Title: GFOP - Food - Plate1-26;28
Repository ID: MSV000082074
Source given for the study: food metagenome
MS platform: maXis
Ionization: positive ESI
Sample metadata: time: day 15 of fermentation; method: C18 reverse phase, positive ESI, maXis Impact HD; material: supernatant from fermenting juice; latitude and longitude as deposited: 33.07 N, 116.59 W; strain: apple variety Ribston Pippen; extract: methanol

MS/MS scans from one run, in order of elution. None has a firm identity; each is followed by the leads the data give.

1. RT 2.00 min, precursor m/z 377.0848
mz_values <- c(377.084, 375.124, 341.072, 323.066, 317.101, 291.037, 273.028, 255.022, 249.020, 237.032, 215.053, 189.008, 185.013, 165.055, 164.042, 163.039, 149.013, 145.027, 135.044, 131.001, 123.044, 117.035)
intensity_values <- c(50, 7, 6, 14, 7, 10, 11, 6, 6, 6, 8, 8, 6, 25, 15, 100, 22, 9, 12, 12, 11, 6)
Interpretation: Tentatively Chlorogenic Acid, O=C(C=Cc1ccc(O)c(O)c1)OC1CC(O)(C(=O)O)CC(O)C1O (C16H18O9, [M+Na]+). Estimated probability 0.66.
Annotated peaks: 123.044 C7H7O2+; 135.044 C8H7O2+; 145.027 C7H6NaO2+; 163.039 C9H7O3+; 165.055 C9H9O3+; 215.053 C7H12NaO6+ (C9H6O3 lost); 249.020 C6H10NaO9+ (C10H8 lost); 377.084 precursor
Structure candidates for C16H18O9 [M+Na]+, most likely first: 0.66 Chlorogenic Acid, O=C(C=Cc1ccc(O)c(O)c1)OC1CC(O)(C(=O)O)CC(O)C1O; 0.15 Cryptochlorogenic acid, O=C(C=Cc1ccc(O)c(O)c1)OC1C(O)CC(O)(C(=O)O)CC1O; 0.03 1-Caffeoylquinic acid, O=C(C=Cc1ccc(O)c(O)c1)OC1(C(=O)O)CC(O)C(O)C(O)C1; 0.16 none of these

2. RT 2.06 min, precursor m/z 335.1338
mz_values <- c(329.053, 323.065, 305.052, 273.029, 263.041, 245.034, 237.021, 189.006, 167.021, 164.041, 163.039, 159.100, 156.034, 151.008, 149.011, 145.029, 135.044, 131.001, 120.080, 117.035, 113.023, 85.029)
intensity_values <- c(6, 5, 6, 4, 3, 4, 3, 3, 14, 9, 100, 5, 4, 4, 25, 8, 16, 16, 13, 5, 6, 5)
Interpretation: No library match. Formula: undetermined. Small ions: 113.023 C5H5O3+, 85.029 C4H5O2+.

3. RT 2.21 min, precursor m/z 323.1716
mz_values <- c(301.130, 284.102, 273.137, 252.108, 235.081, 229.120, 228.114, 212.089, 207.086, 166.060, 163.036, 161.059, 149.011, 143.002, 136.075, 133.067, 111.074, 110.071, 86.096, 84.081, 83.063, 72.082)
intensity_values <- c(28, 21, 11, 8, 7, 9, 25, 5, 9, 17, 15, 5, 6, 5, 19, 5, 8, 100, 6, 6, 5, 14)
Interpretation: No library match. Formula: undetermined. Small ions: 86.096 C5H12N+, 84.081 C5H10N+, 72.082 C4H10N+.

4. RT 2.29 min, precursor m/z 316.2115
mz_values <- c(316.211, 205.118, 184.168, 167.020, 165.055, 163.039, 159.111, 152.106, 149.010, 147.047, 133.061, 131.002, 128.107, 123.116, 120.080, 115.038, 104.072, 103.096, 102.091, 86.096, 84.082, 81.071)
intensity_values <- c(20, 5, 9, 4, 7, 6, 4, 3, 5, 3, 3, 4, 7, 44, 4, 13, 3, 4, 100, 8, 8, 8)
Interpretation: Likely formula C16H29NO5 ([M+H]+, ion C16H30NO5+). Estimated probability 0.86.
Annotated peaks: 81.071 C6H9+; 84.082 C5H10N+; 86.096 C5H12N+; 102.091 C5H12NO+; 123.116 C9H15+ (C7H15NO5 lost); 128.107 C7H14NO+ (C9H16O4 lost); 163.039 C9H7O3+ (C7H23NO2 lost); 165.055 C9H9O3+ (C7H21NO2 lost); 316.211 precursor
Structure candidates for C16H29NO5 [M+H]+, most likely first: 0.11 COC(=O)CCC(=O)OCCN1C(C)(C)CC(O)CC1(C)C; 0.03 CC1(C)CC(OC(=O)CCCC(=O)O)CC(C)(C)N1CCO (in silico); 0.03 COC(=O)CCC(=O)OC1CC(C)(C)N(CCO)C(C)(C)C1 (in silico); 0.83 none of these

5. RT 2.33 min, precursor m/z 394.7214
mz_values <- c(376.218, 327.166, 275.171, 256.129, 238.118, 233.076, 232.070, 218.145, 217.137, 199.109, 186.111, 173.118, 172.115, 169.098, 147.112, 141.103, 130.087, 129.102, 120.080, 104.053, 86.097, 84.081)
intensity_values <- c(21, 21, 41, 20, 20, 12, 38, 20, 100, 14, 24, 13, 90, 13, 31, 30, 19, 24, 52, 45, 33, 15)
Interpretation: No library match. Formula: undetermined. Small ions: 147.112 C6H15N2O2+, 130.087 C6H12NO2+, 86.097 C5H12N+, 84.081 C5H10N+.

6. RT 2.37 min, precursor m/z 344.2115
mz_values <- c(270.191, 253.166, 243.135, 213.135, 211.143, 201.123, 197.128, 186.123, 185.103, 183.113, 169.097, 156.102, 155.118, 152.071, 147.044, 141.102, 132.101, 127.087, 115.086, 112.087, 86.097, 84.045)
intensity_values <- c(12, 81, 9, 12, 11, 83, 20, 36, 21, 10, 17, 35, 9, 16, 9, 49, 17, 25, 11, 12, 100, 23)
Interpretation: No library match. Formula: undetermined. Small ions: 156.102 C8H14NO2+, 155.118 C8H15N2O+, 152.071 C8H10NO2+, 127.087 C6H11N2O+, 115.086 C5H11N2O+, 112.087 C5H10N3+, 86.097 C5H12N+, 84.045 C4H6NO+.

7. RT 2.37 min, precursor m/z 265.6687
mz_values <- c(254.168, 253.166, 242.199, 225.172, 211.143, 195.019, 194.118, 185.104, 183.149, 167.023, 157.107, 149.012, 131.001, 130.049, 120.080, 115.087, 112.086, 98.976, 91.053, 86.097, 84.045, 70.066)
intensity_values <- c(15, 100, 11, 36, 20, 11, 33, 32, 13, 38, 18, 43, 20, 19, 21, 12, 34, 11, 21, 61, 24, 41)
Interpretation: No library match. Formula: undetermined.

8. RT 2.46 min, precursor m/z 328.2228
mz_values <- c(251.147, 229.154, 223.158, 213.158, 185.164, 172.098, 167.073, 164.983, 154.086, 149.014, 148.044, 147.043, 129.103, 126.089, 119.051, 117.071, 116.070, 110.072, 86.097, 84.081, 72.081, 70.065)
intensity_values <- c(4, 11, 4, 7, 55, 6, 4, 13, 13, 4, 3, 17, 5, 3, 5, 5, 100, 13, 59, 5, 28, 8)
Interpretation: Tentatively Leu-Val-Pro, CC(C)CC(N)C(=O)NC(C(=O)N1CCCC1C(=O)O)C(C)C or a related isomer (C16H29N3O4, [M+H]+). Class: Carboxylic acids and derivatives. Estimated probability 0.52.
Annotated peaks: 70.065 C4H8N+; 72.081 C4H10N+; 84.081 C5H10N+; 86.097 C5H12N+; 110.072 C5H8N3+; 116.070 C5H10NO2+; 129.103 C6H13N2O+ (C10H17NO3 lost); 147.043 C9H7O2+ (C7H23N3O2 lost); 154.086 C8H12NO2+ (C8H18N2O2 lost); 185.164 C10H21N2O+ (C6H9NO3 lost); 229.154 C11H21N2O3+ (C5H9NO lost)
Structure candidates for C16H29N3O4 [M+H]+, most likely first: 0.10 Ile-Val-Pro, CCC(C)C(N)C(=O)NC(C(=O)N1CCCC1C(=O)O)C(C)C; 0.08 Val-Ile-Pro, CCC(C)C(NC(=O)C(N)C(C)C)C(=O)N1CCCC1C(=O)O; 0.06 Leu-Val-Pro, CC(C)CC(N)C(=O)NC(C(=O)N1CCCC1C(=O)O)C(C)C; 0.04 Val-Leu-Pro, CC(C)CC(NC(=O)C(N)C(C)C)C(=O)N1CCCC1C(=O)O; 0.72 none of these

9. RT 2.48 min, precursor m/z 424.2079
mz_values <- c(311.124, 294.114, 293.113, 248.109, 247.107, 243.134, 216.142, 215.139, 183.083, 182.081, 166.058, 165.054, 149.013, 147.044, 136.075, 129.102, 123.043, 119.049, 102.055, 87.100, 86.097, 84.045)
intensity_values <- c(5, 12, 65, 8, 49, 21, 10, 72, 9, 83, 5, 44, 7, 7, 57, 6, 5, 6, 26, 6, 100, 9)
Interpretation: Tentatively Ile-Glu-Tyr, CCC(C)C(N)C(=O)NC(CCC(=O)O)C(=O)NC(Cc1ccc(O)cc1)C(=O)O or a related isomer (C20H29N3O7, [M+H]+). Class: Polypeptides. Estimated probability 0.52.
Annotated peaks: 84.045 C4H6NO+; 86.097 C5H12N+; 102.055 C4H8NO2+; 119.049 C8H7O+; 123.043 C7H7O2+; 129.102 C6H13N2O+; 136.075 C8H10NO+; 147.044 C9H7O2+; 165.054 C9H9O3+; 182.081 C9H12NO3+; 215.139 C10H19N2O3+; 243.134 C11H19N2O4+ (C9H11NO3 lost); 247.107 C13H15N2O3+ (C7H15NO4 lost); 293.113 C14H17N2O5+ (C6H13NO2 lost); 311.124 C14H19N2O6+ (C6H11NO lost)
Structure candidates for C20H29N3O7 [M+H]+, most likely first: 0.19 Ile-Glu-Tyr, CCC(C)C(N)C(=O)NC(CCC(=O)O)C(=O)NC(Cc1ccc(O)cc1)C(=O)O; 0.06 Leu-Glu-Tyr, CC(C)CC(N)C(=O)NC(CCC(=O)O)C(=O)NC(Cc1ccc(O)cc1)C(=O)O; 0.75 none of these

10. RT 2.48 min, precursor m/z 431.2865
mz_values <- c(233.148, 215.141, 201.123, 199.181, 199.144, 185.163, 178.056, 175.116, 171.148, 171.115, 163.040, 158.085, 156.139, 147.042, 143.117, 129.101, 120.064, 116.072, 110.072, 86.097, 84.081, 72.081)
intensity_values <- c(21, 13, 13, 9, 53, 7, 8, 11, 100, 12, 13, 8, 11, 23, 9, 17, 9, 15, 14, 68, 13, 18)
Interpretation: Likely formula C20H38N4O6 ([M+H]+, ion C20H39N4O6+). Estimated probability 0.91.
Annotated peaks: 72.081 C4H10N+; 84.081 C5H10N+; 86.097 C5H12N+; 110.072 C5H8N3+; 129.101 C6H13N2O+; 143.117 C7H15N2O+; 147.042 C7H5N3O+•; 163.040 C9H7O3+; 171.148 C9H19N2O+; 199.144 C10H19N2O2+; 199.181 C11H23N2O+; 201.123 C9H17N2O3+; 215.141 C13H17N3+•; 233.148 C10H21N2O4+ (C10H18N2O2 lost)
Structure candidates for C20H38N4O6 [M+H]+, most likely first: 0.08 CC(C)CC(NC(=O)C(NC(=O)C(N)C(C)C)C(C)C)C(=O)NC(C(=O)O)C(C)O (in silico); 0.05 CCC(C)C(NC(=O)C(NC(=O)C(N)C(C)C)C(C)C)C(=O)NC(C(=O)O)C(C)O (in silico); 0.87 none of these

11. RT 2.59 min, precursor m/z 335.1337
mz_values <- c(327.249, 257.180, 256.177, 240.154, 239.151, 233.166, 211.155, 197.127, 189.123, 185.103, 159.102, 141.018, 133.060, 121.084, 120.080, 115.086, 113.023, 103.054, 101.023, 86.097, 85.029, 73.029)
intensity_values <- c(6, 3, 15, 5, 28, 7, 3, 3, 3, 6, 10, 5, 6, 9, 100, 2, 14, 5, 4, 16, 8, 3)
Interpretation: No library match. Formula: undetermined. Small ions: 159.102 C8H15O3+, 113.023 C5H5O3+, 103.054 C8H7+, 86.097 C5H12N+, 85.029 C4H5O2+.

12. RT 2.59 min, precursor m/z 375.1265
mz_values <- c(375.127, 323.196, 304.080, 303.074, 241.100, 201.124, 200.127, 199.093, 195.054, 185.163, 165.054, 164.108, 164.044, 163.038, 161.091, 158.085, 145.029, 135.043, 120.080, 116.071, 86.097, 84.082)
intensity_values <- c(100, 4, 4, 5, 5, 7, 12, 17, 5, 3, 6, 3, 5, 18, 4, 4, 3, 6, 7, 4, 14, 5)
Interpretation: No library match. Formula: undetermined. Mass differences fit C6H8O6 to 199.093. Small ions: 161.091 C6H13N2O3+, 116.071 C5H10NO2+, 86.097 C5H12N+.

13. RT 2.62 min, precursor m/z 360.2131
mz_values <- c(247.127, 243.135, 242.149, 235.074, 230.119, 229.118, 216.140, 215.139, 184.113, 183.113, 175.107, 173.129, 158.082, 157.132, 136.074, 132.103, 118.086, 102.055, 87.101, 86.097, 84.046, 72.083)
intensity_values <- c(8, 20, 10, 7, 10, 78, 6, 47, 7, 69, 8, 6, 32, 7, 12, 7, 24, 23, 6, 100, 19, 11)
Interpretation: Tentatively Ile-Glu-Val, CCC(C)C(N)C(=O)NC(CCC(=O)O)C(=O)NC(C(=O)O)C(C)C or a related isomer (C16H29N3O6, [M+H]+). Estimated probability 0.52.
Annotated peaks: 86.097 C5H12N+; 102.055 C4H8NO2+; 118.086 C5H12NO2+; 132.103 C6H14NO2+; 158.082 C7H12NO3+; 173.129 C8H17N2O2+ (C8H13NO4 lost); 175.107 C7H15N2O3+ (C9H15NO3 lost); 183.113 C9H15N2O2+ (C7H15NO4 lost); 184.113 C13H14N+ (C3H16N2O6 lost); 215.139 C10H19N2O3+ (C6H11NO3 lost); 229.118 C10H17N2O4+ (C6H13NO2 lost); 242.149 C11H20N3O3+ (C5H10O3 lost); 243.135 C11H19N2O4+ (C5H11NO2 lost)
Structure candidates for C16H29N3O6 [M+H]+, most likely first: 0.43 Ile-Glu-Val, CCC(C)C(N)C(=O)NC(CCC(=O)O)C(=O)NC(C(=O)O)C(C)C; 0.09 Leu-Glu-Val, CC(C)CC(N)C(=O)NC(CCC(=O)O)C(=O)NC(C(=O)O)C(C)C; 0.48 none of these

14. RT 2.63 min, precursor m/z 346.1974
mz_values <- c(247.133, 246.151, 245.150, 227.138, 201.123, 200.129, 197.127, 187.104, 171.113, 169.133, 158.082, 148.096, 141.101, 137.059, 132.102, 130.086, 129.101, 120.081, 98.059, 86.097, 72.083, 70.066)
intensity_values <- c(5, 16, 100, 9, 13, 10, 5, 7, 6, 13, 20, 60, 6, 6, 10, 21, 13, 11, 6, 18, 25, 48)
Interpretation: Likely formula C15H27N3O6 ([M+H]+, ion C15H28N3O6+). Estimated probability 0.75.
Annotated peaks: 86.097 C5H12N+; 98.059 C5H8NO+; 129.101 C6H13N2O+; 130.086 C6H12NO2+; 132.102 C6H14NO2+; 148.096 C6H14NO3+ (C9H14N2O3 lost); 158.082 C7H12NO3+ (C8H16N2O3 lost); 169.133 C9H17N2O+ (C6H11NO5 lost); 171.113 C8H15N2O2+ (C7H13NO4 lost); 201.123 C9H17N2O3+ (C6H11NO3 lost); 227.138 C11H19N2O3+ (C4H9NO3 lost); 245.150 C11H21N2O4+ (C4H7NO2 lost)

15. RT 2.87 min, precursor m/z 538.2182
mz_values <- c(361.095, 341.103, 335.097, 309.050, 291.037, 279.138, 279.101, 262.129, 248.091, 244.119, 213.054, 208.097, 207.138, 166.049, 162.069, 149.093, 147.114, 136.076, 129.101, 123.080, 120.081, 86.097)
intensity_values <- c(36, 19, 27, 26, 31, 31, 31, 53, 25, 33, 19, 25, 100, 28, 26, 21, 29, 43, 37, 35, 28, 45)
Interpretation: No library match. Formula: undetermined. Small ions: 86.097 C5H12N+.

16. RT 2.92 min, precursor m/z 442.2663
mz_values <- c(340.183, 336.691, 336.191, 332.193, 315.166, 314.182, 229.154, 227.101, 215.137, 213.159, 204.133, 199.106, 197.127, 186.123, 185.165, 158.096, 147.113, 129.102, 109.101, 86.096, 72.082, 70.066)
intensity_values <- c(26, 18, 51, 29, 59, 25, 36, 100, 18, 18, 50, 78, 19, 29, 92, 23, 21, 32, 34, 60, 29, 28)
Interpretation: Likely formula C20H35N5O6 ([M+H]+, ion C20H36N5O6+). A better scan would help confirm this. Estimated probability 0.87.
Annotated peaks: 72.082 C4H10N+; 86.096 C5H12N+; 109.101 C8H13+; 129.102 C6H13N2O+; 147.113 C6H15N2O2+; 158.096 C11H12N+; 185.165 C10H21N2O+; 186.123 C8H16N3O2+; 197.127 C8H15N5O+•; 199.106 C7H13N5O2+•; 204.133 C8H18N3O3+; 213.159 C11H21N2O2+; 227.101 C10H15N2O4+; 229.154 C11H21N2O3+; 314.182 C13H24N5O4+ (C7H12O2 lost); 315.166 C13H23N4O5+ (C7H13NO lost); 332.193 C13H26N5O5+ (C7H10O lost); 336.191 C17H26N3O4+ (C3H10N2O2 lost)

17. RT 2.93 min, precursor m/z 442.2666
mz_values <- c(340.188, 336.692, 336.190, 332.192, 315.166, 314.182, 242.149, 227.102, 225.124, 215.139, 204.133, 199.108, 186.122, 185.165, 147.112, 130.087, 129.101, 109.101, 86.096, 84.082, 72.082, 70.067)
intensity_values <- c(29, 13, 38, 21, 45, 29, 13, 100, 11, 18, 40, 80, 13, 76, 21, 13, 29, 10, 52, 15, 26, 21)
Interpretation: Likely formula C20H35N5O6 ([M+H]+, ion C20H36N5O6+). A better scan would help confirm this. Estimated probability 0.84.
Annotated peaks: 72.082 C4H10N+; 84.082 C5H10N+; 86.096 C5H12N+; 109.101 C8H13+; 129.101 C6H13N2O+; 147.112 C6H15N2O2+; 185.165 C10H21N2O+; 199.108 C9H15N2O3+; 204.133 C8H18N3O3+; 215.139 C10H19N2O3+; 225.124 C11H17N2O3+; 227.102 C10H15N2O4+; 242.149 C11H20N3O3+; 314.182 C13H24N5O4+ (C7H12O2 lost); 315.166 C13H23N4O5+ (C7H13NO lost); 332.192 C13H26N5O5+ (C7H10O lost); 336.190 C17H26N3O4+ (C3H10N2O2 lost)

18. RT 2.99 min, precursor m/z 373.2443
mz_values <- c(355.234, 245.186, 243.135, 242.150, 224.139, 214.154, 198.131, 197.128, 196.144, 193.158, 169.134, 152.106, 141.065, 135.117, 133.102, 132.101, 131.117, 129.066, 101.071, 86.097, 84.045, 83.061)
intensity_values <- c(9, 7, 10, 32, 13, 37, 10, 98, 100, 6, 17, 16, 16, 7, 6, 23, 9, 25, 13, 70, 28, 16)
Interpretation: Tentatively Gln-Leu-Ile, CCC(C)C(NC(=O)C(CC(C)C)NC(=O)C(N)CCC(N)=O)C(=O)O or a related isomer (C17H32N4O5, [M+H]+). Estimated probability 0.52.
Annotated peaks: 83.061 C4H7N2+; 84.045 C4H6NO+; 86.097 C5H12N+; 101.071 C4H9N2O+; 129.066 C5H9N2O2+; 132.101 C6H14NO2+; 135.117 C10H15+; 141.065 C6H9N2O2+; 152.106 C9H14NO+; 169.134 C9H17N2O+; 196.144 C10H18N3O+ (C7H15NO4 lost); 197.128 C10H17N2O2+ (C7H16N2O3 lost); 214.154 C10H20N3O2+ (C7H13NO3 lost); 224.139 C11H18N3O2+ (C6H15NO3 lost); 242.150 C11H20N3O3+ (C6H13NO2 lost); 245.186 C12H25N2O3+ (C5H8N2O2 lost); 355.234 C17H31N4O4+ (H2O lost)
Structure candidates for C17H32N4O5 [M+H]+, most likely first: 0.13 Gln-Ile-Leu, CCC(C)C(NC(=O)C(N)CCC(N)=O)C(=O)NC(CC(C)C)C(=O)O; 0.12 Gln-Leu-Leu, CC(C)CC(NC(=O)C(CC(C)C)NC(=O)C(N)CCC(N)=O)C(=O)O; 0.08 Gln-Leu-Ile, CCC(C)C(NC(=O)C(CC(C)C)NC(=O)C(N)CCC(N)=O)C(=O)O; 0.06 Gln-Ile-Ile, CCC(C)C(NC(=O)C(NC(=O)C(N)CCC(N)=O)C(C)CC)C(=O)O; 0.61 none of these

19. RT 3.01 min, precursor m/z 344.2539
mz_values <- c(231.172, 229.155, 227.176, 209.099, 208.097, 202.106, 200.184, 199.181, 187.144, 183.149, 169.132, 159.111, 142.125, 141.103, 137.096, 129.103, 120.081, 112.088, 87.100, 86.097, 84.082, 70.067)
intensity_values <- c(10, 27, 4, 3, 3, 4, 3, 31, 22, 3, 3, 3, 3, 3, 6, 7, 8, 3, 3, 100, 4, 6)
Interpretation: Likely formula C17H33N3O4 ([M+H]+, ion C17H34N3O4+). Estimated probability 0.96.
Annotated peaks: 86.097 C5H12N+; 129.103 C6H13N2O+; 137.096 C9H13O+; 187.144 C9H19N2O2+ (C8H15NO2 lost); 199.181 C11H23N2O+ (C6H11NO3 lost); 227.176 C12H23N2O2+ (C5H11NO2 lost); 229.155 C11H21N2O3+ (C6H13NO lost)
Structure candidates for C17H33N3O4 [M+H]+, most likely first: 0.08 Leu-Leu-Val, CC(C)CC(N)C(=O)NC(CC(C)C)C(=O)NC(C(=O)O)C(C)C; 0.04 Ile-Leu-Val, CCC(C)C(N)C(=O)NC(CC(C)C)C(=O)NC(C(=O)O)C(C)C; 0.88 none of these

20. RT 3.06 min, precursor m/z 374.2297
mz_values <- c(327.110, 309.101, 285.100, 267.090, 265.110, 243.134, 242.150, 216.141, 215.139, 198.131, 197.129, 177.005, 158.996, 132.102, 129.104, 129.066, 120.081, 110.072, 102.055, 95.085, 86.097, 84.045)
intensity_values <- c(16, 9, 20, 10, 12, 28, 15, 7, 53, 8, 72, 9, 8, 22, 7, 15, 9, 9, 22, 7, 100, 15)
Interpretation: Ion formula probably C17H32N3O6+. A better scan would help confirm this. Estimated probability 0.69.
Annotated peaks: 84.045 C4H6NO+; 86.097 C5H12N+; 95.085 C7H11+; 102.055 C4H8NO2+; 110.072 C5H8N3+; 129.066 C5H9N2O2+; 132.102 C6H14NO2+; 197.129 C10H17N2O2+ (C7H15NO4 lost); 215.139 C10H19N2O3+ (C7H13NO3 lost); 242.150 C11H20N3O3+ (C6H12O3 lost); 243.134 C11H19N2O4+ (C6H13NO2 lost)
Structure candidates for C17H31N3O6 [M+H]+, most likely first: 0.08 Leu-Glu-Ile, CCC(C)C(NC(=O)C(CCC(=O)O)NC(=O)C(N)CC(C)C)C(=O)O; 0.07 Ile-Glu-Ile, CCC(C)C(N)C(=O)NC(CCC(=O)O)C(=O)NC(C(=O)O)C(C)CC; 0.06 Leu-Glu-Leu, CC(C)CC(N)C(=O)NC(CCC(=O)O)C(=O)NC(CC(C)C)C(=O)O; 0.05 Ile-Glu-Leu, CCC(C)C(N)C(=O)NC(CCC(=O)O)C(=O)NC(CC(C)C)C(=O)O; 0.74 none of these

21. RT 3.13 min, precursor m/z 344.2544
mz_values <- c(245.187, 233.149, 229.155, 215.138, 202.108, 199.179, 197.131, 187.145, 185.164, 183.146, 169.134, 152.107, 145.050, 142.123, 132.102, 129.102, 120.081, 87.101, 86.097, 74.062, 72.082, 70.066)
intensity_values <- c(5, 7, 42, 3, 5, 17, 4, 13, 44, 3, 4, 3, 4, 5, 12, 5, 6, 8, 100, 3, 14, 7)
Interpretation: Tentatively Val-Leu-Ile, CCC(C)C(NC(=O)C(CC(C)C)NC(=O)C(N)C(C)C)C(=O)O or a related isomer (C17H33N3O4, [M+H]+). Class: Polypeptides. Estimated probability 0.51.
Annotated peaks: 70.066 C4H8N+; 86.097 C5H12N+; 129.102 C6H13N2O+; 132.102 C6H14NO2+; 142.123 C8H16NO+; 185.164 C10H21N2O+ (C7H13NO3 lost); 187.145 C9H19N2O2+ (C8H15NO2 lost); 202.108 C9H16NO4+ (C8H18N2 lost); 229.155 C11H21N2O3+ (C6H13NO lost); 233.149 C10H21N2O4+ (C7H13N lost); 245.187 C12H25N2O3+ (C5H9NO lost)
Structure candidates for C17H33N3O4 [M+H]+, most likely first: 0.06 Val-Ile-Ile, CCC(C)C(NC(=O)C(NC(=O)C(N)C(C)C)C(C)CC)C(=O)O; 0.04 Val-Ile-Leu, CCC(C)C(NC(=O)C(N)C(C)C)C(=O)NC(CC(C)C)C(=O)O; 0.03 Val-Leu-Ile, CCC(C)C(NC(=O)C(CC(C)C)NC(=O)C(N)C(C)C)C(=O)O; 0.87 none of these

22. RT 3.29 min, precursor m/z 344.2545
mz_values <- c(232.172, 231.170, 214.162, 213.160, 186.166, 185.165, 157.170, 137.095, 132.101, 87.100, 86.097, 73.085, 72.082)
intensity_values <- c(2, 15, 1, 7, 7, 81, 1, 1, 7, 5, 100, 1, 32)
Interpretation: Tentatively Val-Leu-Ile, CCC(C)C(NC(=O)C(CC(C)C)NC(=O)C(N)C(C)C)C(=O)O or a related isomer (C17H33N3O4, [M+H]+). Class: Polypeptides. Estimated probability 0.52.
Annotated peaks: 86.097 C5H12N+; 132.101 C6H14NO2+; 185.165 C10H21N2O+ (C7H13NO3 lost); 213.160 C11H21N2O2+ (C6H13NO2 lost); 231.170 C11H23N2O3+ (C6H11NO lost)
Structure candidates for C17H33N3O4 [M+H]+, most likely first: 0.06 Val-Ile-Ile, CCC(C)C(NC(=O)C(NC(=O)C(N)C(C)C)C(C)CC)C(=O)O; 0.04 Val-Ile-Leu, CCC(C)C(NC(=O)C(N)C(C)C)C(=O)NC(CC(C)C)C(=O)O; 0.03 Val-Leu-Ile, CCC(C)C(NC(=O)C(CC(C)C)NC(=O)C(N)C(C)C)C(=O)O; 0.87 none of these
